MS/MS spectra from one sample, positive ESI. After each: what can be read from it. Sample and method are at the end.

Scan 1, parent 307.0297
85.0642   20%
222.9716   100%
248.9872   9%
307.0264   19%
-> Tentative formulas, best first: C14H12ClN2O2S+ (83% of fragment height); C11H15O6S2+ (78% of fragment height). The first would be C14H11ClN2O2S as [M+H]+. If C14H12ClN2O2S+: peaks explained: 248.9872 C11H6ClN2OS+, 222.9716 C9H4ClN2OS+. Elutes at 448 s.

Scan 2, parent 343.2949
240.2310   100% <C15H30NO+>
283.1306   5%
283.1685   4%
297.1838   4%
325.1407   4%
325.1775   5%
-> The ion is C19H39N2O3+. A better scan would help confirm this. (p = 0.98). Elutes at 450 s.

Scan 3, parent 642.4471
58.0647   4% <C3H8N+>
84.0802   5% <C5H10N+>
86.0960   5% <C5H12N+>
98.0957   13% <C6H12N+>
114.0906   6% <C6H12NO+>
122.0959   7% <C8H12N+>
124.0749   5% <C7H10NO+>
124.1115   8% <C8H14N+>
126.0908   5% <C7H12NO+>
138.0910   5% <C8H12NO+>
148.1114   7% <C10H14N+>
150.1271   15% <C10H16N+>
154.0854   5% <C8H12NO2+>
162.1270   9% <C11H16N+>
164.1426   36% <C11H18N+>
166.1219   74% <C10H16NO+>
168.1374   16% <C10H18NO+>
182.1531   13% <C11H20NO+>
184.1323   7% <C10H18NO2+>
201.1231   5% <C9H17N2O3+>
234.1473   6% <C14H20NO2+>
272.1995   34% <C18H26NO+>
273.2039   5%
290.2100   35% <C18H28NO2+>
291.2145   5%
300.1944   9% <C19H26NO2+>
318.2047   15% <C19H28NO3+>
459.3197   8% <C27H43N2O4+>
514.2893   5% <C28H40N3O6+>
527.3447   9% <C31H47N2O5+>
588.4122   4% <C37H54N3O3+ (loss of 3 H2O)>
606.4236   35% <C37H56N3O4+ (loss of 2 H2O)>
607.4272   17%
624.4340   100% <C37H58N3O5+ (loss of H2O)>
625.4372   37%
642.4457   78% <precursor>
-> Likely formula C37H59N3O6 ([M+H]+, ion C37H60N3O6+). (p = 0.70). Elutes at 453 s.

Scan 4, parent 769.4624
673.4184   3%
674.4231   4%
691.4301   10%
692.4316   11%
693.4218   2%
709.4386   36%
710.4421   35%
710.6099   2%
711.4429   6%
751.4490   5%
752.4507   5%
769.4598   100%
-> Neutral losses: H2O to 751.4490, C2H4O2 to 709.4386. Elutes at 456 s.

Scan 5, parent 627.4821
67.0542   20% <C5H7+>
81.0693   60% <C6H9+>
93.0693   26% <C7H9+>
95.0850   83% <C7H11+>
105.0692   45% <C8H9+>
107.0847   36% <C8H11+>
109.1006   57% <C8H13+>
119.0851   35% <C9H11+>
121.1008   91% <C9H13+>
123.1164   44% <C9H15+>
125.0594   25% <C7H9O2+>
131.0851   38% <C10H11+>
133.1007   41% <C10H13+>
135.1162   100% <C10H15+>
137.1323   20% <C10H17+>
143.0695   23% <C7H11O3+>
145.1006   50% <C11H13+>
147.1162   47% <C11H15+>
149.1320   60% <C11H17+>
151.0746   42% <C9H11O2+>
159.1163   32% <C12H15+>
161.1318   39% <C12H17+>
163.1472   35% <C12H19+>
171.1161   31% <C13H15+>
173.1322   23% <C13H17+>
175.1474   30% <C13H19+>
177.1635   25% <C13H21+>
185.1324   29% <C14H17+>
189.1628   25% <C14H21+>
203.1792   18% <C15H23+>
369.3504   66%
387.3607   40% <C27H47O+>
395.3678   24%
501.4041   24%
519.4175   57%
537.4254   22% <C36H57O3+ (loss of H10O5)>
-> Likely formula C36H66O8 ([M+H]+, ion C36H67O8+). (p = 0.83). Elutes at 458 s.

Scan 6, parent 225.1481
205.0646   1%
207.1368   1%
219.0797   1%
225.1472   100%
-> Ion formula probably C13H21O3+. Elutes at 459 s.

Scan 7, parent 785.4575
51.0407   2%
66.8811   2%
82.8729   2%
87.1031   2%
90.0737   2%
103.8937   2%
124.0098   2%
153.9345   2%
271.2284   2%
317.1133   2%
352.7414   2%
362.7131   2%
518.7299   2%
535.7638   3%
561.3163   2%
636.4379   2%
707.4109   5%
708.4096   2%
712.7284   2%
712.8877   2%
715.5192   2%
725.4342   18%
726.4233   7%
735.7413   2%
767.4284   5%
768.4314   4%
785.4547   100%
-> Neutral losses: C2H4O2 to 725.4342, C6H6 to 707.4109. Elutes at 460 s.

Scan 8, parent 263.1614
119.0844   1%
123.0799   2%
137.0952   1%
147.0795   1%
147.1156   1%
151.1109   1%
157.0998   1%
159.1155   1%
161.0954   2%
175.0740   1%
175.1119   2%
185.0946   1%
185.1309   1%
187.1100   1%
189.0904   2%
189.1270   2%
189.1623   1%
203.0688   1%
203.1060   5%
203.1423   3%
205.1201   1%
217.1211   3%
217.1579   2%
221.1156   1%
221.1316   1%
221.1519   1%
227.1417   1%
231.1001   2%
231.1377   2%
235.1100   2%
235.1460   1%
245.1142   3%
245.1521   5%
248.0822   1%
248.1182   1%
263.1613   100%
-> Low-mass fragments fit 159.1155 C12H15+, 157.0998 C12H13+, 151.1109 C10H15O+, 147.1156 C11H15+, 123.0799 C8H11O+, 119.0844 C9H11+. Elutes at 461 s.

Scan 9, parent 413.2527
85.0281   53% <C4H5O2+>
105.0690   27% <C8H9+>
107.0847   26% <C8H11+>
119.0846   39% <C9H11+>
121.1003   24% <C9H13+>
131.0846   24% <C10H11+>
133.1006   36% <C10H13+>
135.0796   25% <C9H11O+>
151.0748   54% <C9H11O2+>
157.1007   40% <C12H13+>
161.0952   25% <C11H13O+>
169.1005   23% <C13H13+>
173.0947   27% <C12H13O+>
189.1264   40% <C13H17O+>
199.0741   29% <C13H11O2+>
203.1042   23%
207.1365   38% <C13H19O2+>
217.0843   34% <C13H13O3+>
221.1160   100% <C13H17O3+>
310.2719   39%
311.1630   24% <C20H23O3+>
321.1819   28%
325.1763   28%
335.1615   28%
339.1566   27%
339.1929   28%
349.1774   23%
353.1355   25%
353.1707   33%
367.1874   31%
367.2284   39%
369.2015   29%
377.1719   23%
381.1671   31%
395.1830   50%
395.2209   45%
-> Ion formula probably C22H37O7+. (p = 0.63). Elutes at 462 s.
Chance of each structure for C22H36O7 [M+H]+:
- Grayanotoxin I, CC(=O)OC1C2CCC3C(C)(O)C4CC(O)C(C)(C)C4(O)C(O)CC13CC2(C)O (15%)
- other (85%)

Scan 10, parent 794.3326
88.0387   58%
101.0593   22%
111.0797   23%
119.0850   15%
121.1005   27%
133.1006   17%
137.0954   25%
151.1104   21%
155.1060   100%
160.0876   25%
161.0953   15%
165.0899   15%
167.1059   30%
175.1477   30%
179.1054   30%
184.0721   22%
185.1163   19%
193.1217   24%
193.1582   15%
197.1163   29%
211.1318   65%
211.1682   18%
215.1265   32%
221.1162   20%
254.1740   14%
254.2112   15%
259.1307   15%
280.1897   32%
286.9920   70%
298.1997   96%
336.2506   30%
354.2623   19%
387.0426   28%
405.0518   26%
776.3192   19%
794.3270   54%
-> Neutral losses: H2O to 776.3192. Low-mass fragments fit 155.1060 C9H15O2+, 137.0954 C9H13O+, 133.1006 C10H13+, 121.1005 C9H13+, 119.0850 C9H11+, 101.0593 C5H9O2+, 88.0387 C3H6NO2+. Elutes at 462 s.

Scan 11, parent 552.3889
156.1013   6% <C8H14NO2+>
236.1636   22% <C14H22NO2+>
282.2053   4% <C16H28NO3+>
292.1896   14% <C17H26NO3+>
310.2001   100% <C17H28NO4+>
311.2033   21%
478.3509   8% <C28H48NO5+ (loss of C3H6O2)>
516.3661   7% <C31H50NO5+ (loss of 2 H2O)>
534.3766   28% <C31H52NO6+ (loss of H2O)>
535.3803   13%
552.3872   58% <precursor>
-> Ion formula probably C31H54NO7+. (p = 0.84). Elutes at 463 s.

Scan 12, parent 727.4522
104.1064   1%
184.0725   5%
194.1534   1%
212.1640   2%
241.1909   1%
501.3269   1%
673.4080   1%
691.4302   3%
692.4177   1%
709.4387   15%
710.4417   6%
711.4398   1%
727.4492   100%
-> Neutral losses: H2O to 709.4387, 2 H2O to 691.4302. Low-mass fragments fit 104.1064 C5H14NO+. Elutes at 464 s.

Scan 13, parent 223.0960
96.0675   7%
149.0226   100% <C8H5O3+ (loss of C4H10O)>
177.0537   34% <C10H9O3+ (loss of C2H6O)>
191.1055   5%
217.0641   6%
-> Tentatively Diethyl phthalate, CCOC(=O)c1ccccc1C(=O)OCC (C12H14O4, [M+H]+). (p = 0.63). Elutes at 465 s.
Chance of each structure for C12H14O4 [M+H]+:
- Diethyl phthalate, CCOC(=O)c1ccccc1C(=O)OCC (63%)
- other (37%)

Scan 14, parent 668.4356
312.2140   2% <C17H30NO4+>
444.3446   3% <C28H46NO3+>
500.3721   5% <C31H50NO4+>
518.3815   20% <C31H52NO5+>
536.3918   55% <C31H54NO6+>
537.3950   4%
668.4332   100% <precursor>
-> Ion formula probably C36H62NO10+. A better scan would help confirm this. (p = 0.68). Elutes at 468 s.

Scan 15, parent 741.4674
60.9282   1%
101.8970   1%
129.1402   1%
184.0725   1% <C9H12O4+•>
219.1284   1%
235.1996   1%
342.3059   1%
424.7104   1%
429.7603   1%
448.5374   1%
567.2217   1%
663.4255   2% <C41H59O7+ (loss of C4H7Na)>
681.4437   14% <C43H62NaO5+ (loss of C2H4O2)>
682.4318   2%
723.4492   2%
741.4650   100% <precursor>
-> Ion formula probably C45H66NaO7+. A better scan would help confirm this. (p = 0.73). Elutes at 470 s.

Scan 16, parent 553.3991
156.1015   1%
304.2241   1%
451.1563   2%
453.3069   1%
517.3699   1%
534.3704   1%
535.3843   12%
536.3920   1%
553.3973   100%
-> Ion formula probably C34H53N2O4+. Elutes at 472 s.

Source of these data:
Source given for the study: environmental samples
MS platform: LTQ Orbitrap Elite
Material: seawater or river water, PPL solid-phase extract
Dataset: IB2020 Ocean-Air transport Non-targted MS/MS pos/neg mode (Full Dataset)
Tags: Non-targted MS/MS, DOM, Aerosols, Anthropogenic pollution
